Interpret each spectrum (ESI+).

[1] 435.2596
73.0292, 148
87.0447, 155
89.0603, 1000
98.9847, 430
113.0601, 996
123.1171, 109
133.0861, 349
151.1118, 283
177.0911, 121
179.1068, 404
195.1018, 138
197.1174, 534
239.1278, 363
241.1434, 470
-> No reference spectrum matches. No confident formula. Small ions: 123.1171 C9H15+, 113.0601 C6H9O2+, 89.0603 C4H9O2+, 87.0447 C4H7O2+, 73.0292 C3H5O2+. Retention time: 432 s.

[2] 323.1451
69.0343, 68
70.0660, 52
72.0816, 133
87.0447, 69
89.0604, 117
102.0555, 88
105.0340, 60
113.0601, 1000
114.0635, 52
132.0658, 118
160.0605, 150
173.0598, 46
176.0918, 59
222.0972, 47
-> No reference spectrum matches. No confident formula. Small ions: 132.0658 C5H10NO3+, 113.0601 C6H9O2+, 102.0555 C4H8NO2+, 89.0604 C4H9O2+, 87.0447 C4H7O2+, 72.0816 C4H10N+, 70.0660 C4H8N+, 69.0343 C4H5O+. Retention time: 432 s.

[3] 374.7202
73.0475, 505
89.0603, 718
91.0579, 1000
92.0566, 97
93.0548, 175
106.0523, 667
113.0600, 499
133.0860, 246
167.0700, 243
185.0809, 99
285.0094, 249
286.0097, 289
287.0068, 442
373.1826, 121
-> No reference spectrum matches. No confident formula. Small ions: 113.0600 C6H9O2+, 93.0548 C3H9O3+, 89.0603 C4H9O2+. Retention time: 434 s.

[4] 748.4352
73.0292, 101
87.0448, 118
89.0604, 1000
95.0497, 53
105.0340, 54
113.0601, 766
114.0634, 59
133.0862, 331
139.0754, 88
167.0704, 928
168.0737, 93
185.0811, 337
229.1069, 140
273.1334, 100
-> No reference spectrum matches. No confident formula. Small ions: 113.0601 C6H9O2+, 95.0497 C6H7O+, 89.0604 C4H9O2+, 87.0448 C4H7O2+, 73.0292 C3H5O2+. Retention time: 436 s.

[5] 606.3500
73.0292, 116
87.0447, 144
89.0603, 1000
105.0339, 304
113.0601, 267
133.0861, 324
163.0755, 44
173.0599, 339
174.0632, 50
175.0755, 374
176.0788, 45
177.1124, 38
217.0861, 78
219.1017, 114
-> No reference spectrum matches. No confident formula. Small ions: 113.0601 C6H9O2+, 89.0603 C4H9O2+, 87.0447 C4H7O2+, 73.0292 C3H5O2+. Retention time: 436 s.

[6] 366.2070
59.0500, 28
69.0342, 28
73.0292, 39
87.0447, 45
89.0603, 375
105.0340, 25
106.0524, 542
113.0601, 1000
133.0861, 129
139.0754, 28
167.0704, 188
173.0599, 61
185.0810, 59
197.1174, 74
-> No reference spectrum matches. No confident formula. Small ions: 113.0601 C6H9O2+, 89.0603 C4H9O2+. Retention time: 437 s.

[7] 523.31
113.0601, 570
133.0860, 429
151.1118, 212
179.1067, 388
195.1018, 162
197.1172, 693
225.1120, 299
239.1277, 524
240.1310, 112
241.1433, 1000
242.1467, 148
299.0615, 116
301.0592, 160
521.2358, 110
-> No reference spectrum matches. No confident formula. Small ions: 113.0601 C6H9O2+. Retention time: 439 s.

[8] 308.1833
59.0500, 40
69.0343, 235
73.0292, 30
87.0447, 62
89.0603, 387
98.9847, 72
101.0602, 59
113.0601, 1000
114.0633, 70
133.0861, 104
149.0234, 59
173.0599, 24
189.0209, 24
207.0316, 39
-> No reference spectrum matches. No confident formula. Small ions: 113.0601 C6H9O2+, 101.0602 C5H9O2+, 89.0603 C4H9O2+, 87.0447 C4H7O2+, 69.0343 C4H5O+. Retention time: 439 s.

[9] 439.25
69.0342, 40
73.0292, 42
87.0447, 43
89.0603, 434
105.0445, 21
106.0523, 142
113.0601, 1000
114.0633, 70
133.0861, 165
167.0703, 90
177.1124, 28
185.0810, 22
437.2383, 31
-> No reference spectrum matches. No confident formula. Small ions: 113.0601 C6H9O2+, 89.0603 C4H9O2+. Retention time: 440 s.

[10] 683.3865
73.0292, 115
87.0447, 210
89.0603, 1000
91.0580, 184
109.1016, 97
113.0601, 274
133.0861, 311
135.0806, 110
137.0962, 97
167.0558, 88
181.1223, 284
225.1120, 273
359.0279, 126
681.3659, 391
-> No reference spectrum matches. No confident formula. Small ions: 113.0601 C6H9O2+, 109.1016 C8H13+, 89.0603 C4H9O2+, 87.0447 C4H7O2+, 73.0292 C3H5O2+. Retention time: 440 s.

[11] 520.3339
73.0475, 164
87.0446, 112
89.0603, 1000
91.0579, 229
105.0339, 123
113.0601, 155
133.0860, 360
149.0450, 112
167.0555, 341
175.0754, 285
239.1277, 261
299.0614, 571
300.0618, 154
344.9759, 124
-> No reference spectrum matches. No confident formula. Small ions: 113.0601 C6H9O2+, 89.0603 C4H9O2+, 87.0446 C4H7O2+. Retention time: 442 s.

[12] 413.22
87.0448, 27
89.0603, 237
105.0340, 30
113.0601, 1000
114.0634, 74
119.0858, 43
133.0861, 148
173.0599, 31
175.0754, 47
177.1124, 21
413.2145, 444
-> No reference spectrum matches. No confident formula. Small ions: 113.0601 C6H9O2+, 89.0603 C4H9O2+. Retention time: 443 s.

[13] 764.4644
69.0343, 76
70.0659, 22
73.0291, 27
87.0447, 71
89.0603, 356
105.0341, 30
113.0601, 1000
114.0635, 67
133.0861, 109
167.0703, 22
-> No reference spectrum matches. No confident formula. Small ions: 113.0601 C6H9O2+, 89.0603 C4H9O2+, 87.0447 C4H7O2+, 69.0343 C4H5O+. Retention time: 443 s.

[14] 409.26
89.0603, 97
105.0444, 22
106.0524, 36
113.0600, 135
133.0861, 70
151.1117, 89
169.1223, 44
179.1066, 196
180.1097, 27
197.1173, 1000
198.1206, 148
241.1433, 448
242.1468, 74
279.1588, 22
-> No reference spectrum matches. No confident formula. Small ions: 113.0600 C6H9O2+, 89.0603 C4H9O2+. Retention time: 444 s.

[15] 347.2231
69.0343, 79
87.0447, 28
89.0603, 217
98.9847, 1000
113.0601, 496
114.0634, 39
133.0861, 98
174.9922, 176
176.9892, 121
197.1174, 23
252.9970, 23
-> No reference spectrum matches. No confident formula. Small ions: 113.0601 C6H9O2+, 89.0603 C4H9O2+, 69.0343 C4H5O+. Retention time: 445 s.

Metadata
Source: Theonella swinhoei
Instrument: Q Exactive
Preparation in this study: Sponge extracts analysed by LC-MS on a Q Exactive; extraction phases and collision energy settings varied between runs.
Dataset: Theonella swinhoei (white chemotype)
